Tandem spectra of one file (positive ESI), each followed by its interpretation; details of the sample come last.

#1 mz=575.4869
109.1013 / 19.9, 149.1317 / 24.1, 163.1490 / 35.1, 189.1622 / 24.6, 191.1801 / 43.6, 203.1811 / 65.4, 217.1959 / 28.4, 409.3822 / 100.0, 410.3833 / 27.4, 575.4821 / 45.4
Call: Ion C40H63O2+, likely [M+H]+ of C40H62O2; structure open. It comes off at 15.1 min.
Annotated peaks: m/z 109.1013 C8H13+ | m/z 149.1317 C11H17+ | m/z 163.1490 C12H19+ | m/z 189.1622 C14H21+ | m/z 191.1801 C14H23+ | m/z 203.1811 C15H23+ | m/z 217.1959 C16H25+ | m/z 409.3822 C30H49+ | m/z 575.4821 C40H63O2+ (precursor)

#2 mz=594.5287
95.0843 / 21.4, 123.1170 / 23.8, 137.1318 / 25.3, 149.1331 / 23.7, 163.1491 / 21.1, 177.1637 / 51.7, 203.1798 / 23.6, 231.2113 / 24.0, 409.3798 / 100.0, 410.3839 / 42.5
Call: Low-mass fragments fit 163.1491 C12H19+, 149.1331 C11H17+. No formula scored well. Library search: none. It comes off at 15.9 min.

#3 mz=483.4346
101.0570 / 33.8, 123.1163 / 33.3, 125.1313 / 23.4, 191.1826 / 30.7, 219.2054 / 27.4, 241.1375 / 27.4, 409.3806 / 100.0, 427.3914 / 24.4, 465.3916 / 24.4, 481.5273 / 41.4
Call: Low-mass fragments fit 125.1313 C9H17+. No formula scored well. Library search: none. It comes off at 16.7 min.

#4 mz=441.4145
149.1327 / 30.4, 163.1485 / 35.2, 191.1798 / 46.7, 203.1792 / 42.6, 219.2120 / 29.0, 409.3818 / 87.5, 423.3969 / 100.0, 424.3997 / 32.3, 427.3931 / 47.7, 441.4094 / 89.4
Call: Ion C31H53O+, likely [M+H]+ of C31H52O; structure open. It comes off at 16.8 min.
Annotated peaks: m/z 149.1327 C11H17+ | m/z 163.1485 C12H19+ | m/z 191.1798 C14H23+ | m/z 203.1792 C15H23+ | m/z 219.2120 C16H27+ | m/z 409.3818 C30H49+ (CH4O lost) | m/z 423.3969 C31H51+ (H2O lost) | m/z 427.3931 C30H51O+ (CH2 lost) | m/z 441.4094 C31H53O+ (precursor)

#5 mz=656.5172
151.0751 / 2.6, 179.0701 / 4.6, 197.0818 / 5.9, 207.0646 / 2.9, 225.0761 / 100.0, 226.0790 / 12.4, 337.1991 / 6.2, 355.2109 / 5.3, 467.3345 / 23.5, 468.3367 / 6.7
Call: Best ion formula, uncertain: C37H70NO8+. A better scan would help confirm this. It comes off at 17.3 min.
Annotated peaks: m/z 179.0701 C10H11O3+ | m/z 197.0818 C10H13O4+ | m/z 225.0761 C11H13O5+ | m/z 337.1991 C19H29O5+ | m/z 355.2109 C19H31O6+ | m/z 467.3345 C27H47O6+

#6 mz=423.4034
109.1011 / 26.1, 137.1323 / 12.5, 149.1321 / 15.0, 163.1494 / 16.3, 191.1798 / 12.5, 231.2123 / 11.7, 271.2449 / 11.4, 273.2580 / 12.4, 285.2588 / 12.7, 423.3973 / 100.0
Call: Best ion formula, uncertain: C31H51+. A better scan would help confirm this. It comes off at 16.2 min.
Annotated peaks: m/z 109.1011 C8H13+ | m/z 137.1323 C10H17+ | m/z 149.1321 C11H17+ | m/z 163.1494 C12H19+ | m/z 191.1798 C14H23+ | m/z 231.2123 C17H27+ | m/z 273.2580 C20H33+ | m/z 285.2588 C21H33+ | m/z 423.3973 C31H51+ (precursor)

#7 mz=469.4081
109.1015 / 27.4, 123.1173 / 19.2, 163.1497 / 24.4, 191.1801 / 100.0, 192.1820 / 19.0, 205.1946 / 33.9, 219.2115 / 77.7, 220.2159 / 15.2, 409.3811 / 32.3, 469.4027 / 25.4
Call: Best ion formula, uncertain: C32H53O2+. Likely class: Prenol lipids. A better scan would help confirm this. It comes off at 15.2 min.
Structure candidates for C32H52O2 [M+H]+, most likely first: beta-amyrin acetate, CC(=O)OC1CCC2(C)C(CCC3(C)C2CC=C2C4CC(C)(C)CCC4(C)CCC23C)C1(C)C 6% | CC(=O)OC1CCC2(C)C(CCC3(C)C2CC=C2C4C(C)C(C)CCC4(C)CCC23C)C1(C)C 5% | other 89%
Annotated peaks: m/z 109.1015 C8H13+ | m/z 123.1173 C9H15+ | m/z 163.1497 C12H19+ | m/z 191.1801 C14H23+ | m/z 205.1946 C15H25+ | m/z 219.2115 C16H27+ | m/z 409.3811 C30H49+ (C2H4O2 lost) | m/z 469.4027 C32H53O2+ (precursor)

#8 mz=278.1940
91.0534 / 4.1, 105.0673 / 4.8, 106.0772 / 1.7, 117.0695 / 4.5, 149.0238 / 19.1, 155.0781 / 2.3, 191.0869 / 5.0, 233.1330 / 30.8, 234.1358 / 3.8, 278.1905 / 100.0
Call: Ranked ion formulas (unconfirmed): C17H28NS+ (score 0.33, explains 55%). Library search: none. It comes off at 15.5 min.

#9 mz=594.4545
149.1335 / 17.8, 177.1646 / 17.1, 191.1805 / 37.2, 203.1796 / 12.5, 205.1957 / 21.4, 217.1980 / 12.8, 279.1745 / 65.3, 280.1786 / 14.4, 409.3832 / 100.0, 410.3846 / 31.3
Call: Ion C38H60NO4+, likely [M+NH4]+ of C38H56O4; structure open. A better scan would help confirm this. It comes off at 16.4 min.
Annotated peaks: m/z 149.1335 C11H17+ | m/z 177.1646 C13H21+ | m/z 191.1805 C14H23+ | m/z 203.1796 C15H23+ | m/z 205.1957 C15H25+ | m/z 279.1745 C20H23O+ | m/z 409.3832 C30H49+

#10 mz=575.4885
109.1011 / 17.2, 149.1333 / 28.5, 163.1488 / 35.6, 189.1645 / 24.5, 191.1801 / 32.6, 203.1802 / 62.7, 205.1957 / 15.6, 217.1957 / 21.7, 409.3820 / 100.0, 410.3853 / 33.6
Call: Ion C40H63O2+, likely [M+H]+ of C40H62O2; structure open. It comes off at 16.2 min.
Annotated peaks: m/z 109.1011 C8H13+ | m/z 149.1333 C11H17+ | m/z 163.1488 C12H19+ | m/z 189.1645 C14H21+ | m/z 191.1801 C14H23+ | m/z 203.1802 C15H23+ | m/z 205.1957 C15H25+ | m/z 217.1957 C16H25+ | m/z 409.3820 C30H49+

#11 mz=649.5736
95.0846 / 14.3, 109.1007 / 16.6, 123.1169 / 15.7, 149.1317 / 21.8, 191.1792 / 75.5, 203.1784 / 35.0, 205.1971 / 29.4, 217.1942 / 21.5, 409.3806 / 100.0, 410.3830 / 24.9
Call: No formula scored well. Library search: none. It comes off at 16.7 min.

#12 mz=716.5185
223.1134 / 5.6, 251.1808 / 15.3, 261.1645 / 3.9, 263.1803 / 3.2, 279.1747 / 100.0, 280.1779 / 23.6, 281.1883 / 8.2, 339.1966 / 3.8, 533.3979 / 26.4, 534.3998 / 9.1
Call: Ranked ion formulas (unconfirmed): C39H75NO8P+ (score 0.27, explains 100%). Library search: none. It comes off at 15.8 min.

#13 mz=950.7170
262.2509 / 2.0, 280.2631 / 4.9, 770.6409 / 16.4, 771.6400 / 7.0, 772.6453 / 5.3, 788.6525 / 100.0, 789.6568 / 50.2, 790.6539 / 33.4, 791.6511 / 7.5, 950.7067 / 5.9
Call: Best ion formula, uncertain: C62H96NO6+. This ion alone may not settle the call. It comes off at 16.5 min.
Annotated peaks: m/z 280.2631 C18H34NO+ | m/z 770.6409 C52H84NO3+ | m/z 788.6525 C52H86NO4+ | m/z 789.6568 C56H85O2+ | m/z 790.6539 C55H84NO2+

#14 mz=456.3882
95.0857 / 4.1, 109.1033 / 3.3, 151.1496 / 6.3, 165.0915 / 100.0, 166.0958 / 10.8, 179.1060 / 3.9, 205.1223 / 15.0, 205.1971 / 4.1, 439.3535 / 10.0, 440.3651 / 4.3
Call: Best ion formula, uncertain: C30H50NO2+. A better scan would help confirm this. It comes off at 15.1 min.
Annotated peaks: m/z 95.0857 C7H11+ | m/z 151.1496 C11H19+ | m/z 165.0915 C10H13O2+ | m/z 205.1223 C13H17O2+ | m/z 205.1971 C15H25+ | m/z 439.3535 C30H47O2+ (NH3 lost)

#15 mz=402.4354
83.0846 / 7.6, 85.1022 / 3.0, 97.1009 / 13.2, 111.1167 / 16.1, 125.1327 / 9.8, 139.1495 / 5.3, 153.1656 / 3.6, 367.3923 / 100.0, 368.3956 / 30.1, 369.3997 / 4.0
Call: Low-mass fragments fit 139.1495 C10H19+, 125.1327 C9H17+, 111.1167 C8H15+, 97.1009 C7H13+, 83.0846 C6H11+. No formula scored well. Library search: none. It comes off at 16.6 min.

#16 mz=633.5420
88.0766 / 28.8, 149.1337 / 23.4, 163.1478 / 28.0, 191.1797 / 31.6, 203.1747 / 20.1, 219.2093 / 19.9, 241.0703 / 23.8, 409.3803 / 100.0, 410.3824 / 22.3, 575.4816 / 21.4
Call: Low-mass fragments fit 149.1337 C11H17+, 88.0766 C4H10NO+. No formula scored well. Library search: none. It comes off at 16.3 min.

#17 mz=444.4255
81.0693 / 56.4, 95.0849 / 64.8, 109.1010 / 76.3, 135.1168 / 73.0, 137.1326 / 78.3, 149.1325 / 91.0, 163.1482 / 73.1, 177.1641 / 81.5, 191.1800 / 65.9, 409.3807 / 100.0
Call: Ion C30H54NO+, likely [M+NH4]+ of C30H50O; structure open. A better scan would help confirm this. It comes off at 16.2 min.
Structure candidates, most likely first: 2,3-Oxidosqualene, CC(C)=CCCC(C)=CCCC(C)=CCCC=C(C)CCC=C(C)CCC1OC1(C)C as [M+NH4]+ 15% | C=CC(C)(O)CCC=C(C)CCC=C(C)CCC=C(C)CCC=C(C)CCC=C(C)C as [M+NH4]+ 3% | 12-hydroxysqualene, CC(C)=CCCC(C)=CCCC(C)=CCC(O)C=C(C)CCC=C(C)CCC=C(C)C as [M+NH4]+ 3% | CC(C)=CCCC(C)(O)C1CCC2(C)C1CCC1C3(C)CCC(N)C(C)(C)C3CCC12C as [M+H]+ 3% | other 76%
Annotated peaks: m/z 81.0693 C6H9+ | m/z 95.0849 C7H11+ | m/z 109.1010 C8H13+ | m/z 135.1168 C10H15+ | m/z 137.1326 C10H17+ | m/z 149.1325 C11H17+ | m/z 163.1482 C12H19+ | m/z 177.1641 C13H21+ | m/z 191.1800 C14H23+ | m/z 409.3807 C30H49+ (H2O + NH3 lost)

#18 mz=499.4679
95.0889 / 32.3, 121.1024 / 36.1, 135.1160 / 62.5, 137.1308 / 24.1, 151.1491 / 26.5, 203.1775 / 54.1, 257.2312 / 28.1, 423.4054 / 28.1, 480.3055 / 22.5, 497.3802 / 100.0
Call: Low-mass fragments fit 151.1491 C11H19+, 121.1024 C9H13+. No formula scored well. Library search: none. It comes off at 17.0 min.

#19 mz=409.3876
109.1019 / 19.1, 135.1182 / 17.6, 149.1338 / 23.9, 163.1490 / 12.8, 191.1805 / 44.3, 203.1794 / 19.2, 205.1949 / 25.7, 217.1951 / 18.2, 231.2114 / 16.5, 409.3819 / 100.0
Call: Composition C30H49+; not identified further. A better scan would help confirm this. It comes off at 15.8 min.
Annotated peaks: m/z 109.1019 C8H13+ | m/z 135.1182 C10H15+ | m/z 149.1338 C11H17+ | m/z 163.1490 C12H19+ | m/z 191.1805 C14H23+ | m/z 203.1794 C15H23+ | m/z 205.1949 C15H25+ | m/z 217.1951 C16H25+ | m/z 231.2114 C17H27+ | m/z 409.3819 C30H49+ (precursor)

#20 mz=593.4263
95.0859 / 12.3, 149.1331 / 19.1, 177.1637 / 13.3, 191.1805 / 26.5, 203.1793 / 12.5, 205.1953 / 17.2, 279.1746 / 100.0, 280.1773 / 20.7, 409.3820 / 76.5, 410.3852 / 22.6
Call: Low-mass fragments fit 149.1331 C11H17+, 95.0859 C7H11+. No formula scored well. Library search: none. It comes off at 16.4 min.

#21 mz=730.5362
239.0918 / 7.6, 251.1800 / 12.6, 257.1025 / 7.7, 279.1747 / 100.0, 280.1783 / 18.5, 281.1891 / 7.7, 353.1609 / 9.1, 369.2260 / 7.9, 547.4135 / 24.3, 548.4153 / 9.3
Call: Ranked ion formulas (unconfirmed): C40H77NO8P+ (score 0.35, explains 100%). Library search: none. It comes off at 16.5 min.

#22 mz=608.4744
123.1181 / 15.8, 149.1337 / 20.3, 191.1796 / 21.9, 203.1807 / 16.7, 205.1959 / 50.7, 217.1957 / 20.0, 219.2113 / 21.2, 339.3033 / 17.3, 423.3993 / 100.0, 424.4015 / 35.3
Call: Low-mass fragments fit 149.1337 C11H17+, 123.1181 C9H15+. No formula scored well. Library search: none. It comes off at 16.9 min.

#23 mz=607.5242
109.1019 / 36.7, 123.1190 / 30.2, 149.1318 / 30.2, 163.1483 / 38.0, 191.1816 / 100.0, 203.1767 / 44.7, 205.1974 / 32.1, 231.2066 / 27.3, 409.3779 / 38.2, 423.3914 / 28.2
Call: Low-mass fragments fit 163.1483 C12H19+, 109.1019 C8H13+. No formula scored well. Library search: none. It comes off at 16.6 min.

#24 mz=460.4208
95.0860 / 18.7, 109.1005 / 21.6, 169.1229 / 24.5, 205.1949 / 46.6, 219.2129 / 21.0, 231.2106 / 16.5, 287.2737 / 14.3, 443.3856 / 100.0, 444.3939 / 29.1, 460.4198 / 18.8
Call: Low-mass fragments fit 95.0860 C7H11+. No formula scored well. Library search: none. It comes off at 15.9 min.

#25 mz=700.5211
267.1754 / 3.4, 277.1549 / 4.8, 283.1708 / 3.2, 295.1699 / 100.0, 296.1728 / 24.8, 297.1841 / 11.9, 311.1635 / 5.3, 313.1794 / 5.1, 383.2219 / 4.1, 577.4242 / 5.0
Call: Ranked ion formulas (unconfirmed): C39H75NO7P+ (score 0.12, explains 97%). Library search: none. It comes off at 16.1 min.

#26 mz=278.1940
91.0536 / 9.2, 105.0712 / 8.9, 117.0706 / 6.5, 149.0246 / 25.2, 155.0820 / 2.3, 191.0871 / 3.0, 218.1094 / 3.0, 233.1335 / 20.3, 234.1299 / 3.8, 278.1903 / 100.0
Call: Composition C20H24N+; not identified further. Likely class: Dibenzocycloheptenes. It comes off at 16.3 min.
Annotated peaks: m/z 91.0536 C7H7+ | m/z 105.0712 C8H9+ | m/z 117.0706 C9H9+ | m/z 191.0871 C15H11+ (C5H13N lost) | m/z 233.1335 C18H17+ (C2H7N lost) | m/z 234.1299 C17H16N+ (C3H8 lost) | m/z 278.1903 C20H24N+ (precursor)

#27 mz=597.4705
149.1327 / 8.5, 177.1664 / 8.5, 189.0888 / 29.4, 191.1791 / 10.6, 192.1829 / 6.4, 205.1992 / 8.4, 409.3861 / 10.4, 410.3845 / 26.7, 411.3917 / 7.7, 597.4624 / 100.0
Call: Best ion formula, uncertain: C40H62NaO2+. This ion alone may not settle the call. It comes off at 16.5 min.
Annotated peaks: m/z 149.1327 C11H17+ | m/z 191.1791 C14H23+ | m/z 409.3861 C30H49+ | m/z 597.4624 C40H62NaO2+ (precursor)

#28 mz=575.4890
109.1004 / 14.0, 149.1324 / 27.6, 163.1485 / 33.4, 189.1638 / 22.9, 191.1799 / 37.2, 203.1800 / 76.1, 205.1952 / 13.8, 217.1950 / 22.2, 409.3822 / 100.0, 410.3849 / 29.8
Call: Ion C40H63O2+, likely [M+H]+ of C40H62O2; structure open. It comes off at 16.7 min.
Annotated peaks: m/z 109.1004 C8H13+ | m/z 149.1324 C11H17+ | m/z 163.1485 C12H19+ | m/z 189.1638 C14H21+ | m/z 191.1799 C14H23+ | m/z 203.1800 C15H23+ | m/z 205.1952 C15H25+ | m/z 217.1950 C16H25+ | m/z 409.3822 C30H49+

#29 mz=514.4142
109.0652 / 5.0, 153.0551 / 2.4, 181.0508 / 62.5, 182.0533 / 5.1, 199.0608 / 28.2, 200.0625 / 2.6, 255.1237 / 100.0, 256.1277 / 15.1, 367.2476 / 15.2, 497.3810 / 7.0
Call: Best ion formula, uncertain: C29H56NO6+. A better scan would help confirm this. It comes off at 15.2 min.
Annotated peaks: m/z 109.0652 C7H9O+ | m/z 181.0508 C9H9O4+ | m/z 199.0608 C9H11O5+ | m/z 255.1237 C13H19O5+ | m/z 497.3810 C29H53O6+ (NH3 lost)

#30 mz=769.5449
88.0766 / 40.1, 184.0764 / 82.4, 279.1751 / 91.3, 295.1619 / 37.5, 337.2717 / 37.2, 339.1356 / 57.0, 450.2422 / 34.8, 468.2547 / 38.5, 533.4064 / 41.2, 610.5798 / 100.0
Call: Low-mass fragments fit 88.0766 C4H10NO+. No formula scored well. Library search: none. It comes off at 16.4 min.

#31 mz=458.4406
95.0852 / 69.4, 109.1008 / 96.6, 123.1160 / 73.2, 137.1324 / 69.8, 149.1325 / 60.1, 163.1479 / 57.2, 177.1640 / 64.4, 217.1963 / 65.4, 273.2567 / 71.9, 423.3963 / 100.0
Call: Ion C31H56NO+, likely [M+NH4]+ of C31H52O; structure open. It comes off at 16.2 min.
Annotated peaks: m/z 95.0852 C7H11+ | m/z 109.1008 C8H13+ | m/z 123.1160 C9H15+ | m/z 137.1324 C10H17+ | m/z 149.1325 C11H17+ | m/z 163.1479 C12H19+ | m/z 177.1640 C13H21+ | m/z 217.1963 C16H25+ | m/z 273.2567 C20H33+ | m/z 423.3963 C31H51+ (H2O + NH3 lost)

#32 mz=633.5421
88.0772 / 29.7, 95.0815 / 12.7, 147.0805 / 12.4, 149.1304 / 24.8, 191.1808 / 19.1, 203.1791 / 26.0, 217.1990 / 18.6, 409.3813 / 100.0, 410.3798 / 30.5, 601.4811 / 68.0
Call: Low-mass fragments fit 88.0772 C4H10NO+. No formula scored well. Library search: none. It comes off at 16.8 min.

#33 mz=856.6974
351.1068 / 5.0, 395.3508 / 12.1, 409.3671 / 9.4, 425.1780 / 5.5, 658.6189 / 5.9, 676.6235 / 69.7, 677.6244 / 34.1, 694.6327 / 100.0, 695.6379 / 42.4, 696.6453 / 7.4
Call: Ion C49H94NO10+, likely [M+H]+ of C49H93NO10; structure open. It comes off at 16.5 min.
Structure candidates for C49H93NO10 [M+H]+, most likely first: gracilarioside, CCCCCCCCCCCCCCCCCCCCCCCC(O)C(=O)NC(COC1OC(CO)C(O)C(O)C1O)C(O)C(O)CC=CCCCCC1CC1CCCC 6% | other 94%
Annotated peaks: m/z 395.3508 C25H47O3+ | m/z 409.3671 C26H49O3+ | m/z 658.6189 C43H80NO3+ | m/z 676.6235 C43H82NO4+ | m/z 694.6327 C43H84NO5+ | m/z 696.6453 C43H86NO5+

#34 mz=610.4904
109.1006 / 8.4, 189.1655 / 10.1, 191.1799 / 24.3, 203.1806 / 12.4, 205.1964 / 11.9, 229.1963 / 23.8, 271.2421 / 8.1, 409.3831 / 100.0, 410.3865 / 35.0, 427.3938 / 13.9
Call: No formula scored well. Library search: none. It comes off at 16.4 min.

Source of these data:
Source given for the study: eudicotyledons
MS platform: Maxis II q-TOF
Preparation in this study: Plant extracts analysed on a Maxis II q-TOF with MS2 acquisition; solvent blanks and pooled QC injections interspersed.
Study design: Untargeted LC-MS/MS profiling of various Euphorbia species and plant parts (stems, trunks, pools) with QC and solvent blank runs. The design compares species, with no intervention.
Material: stem
Dataset: Various plant parts
Accession: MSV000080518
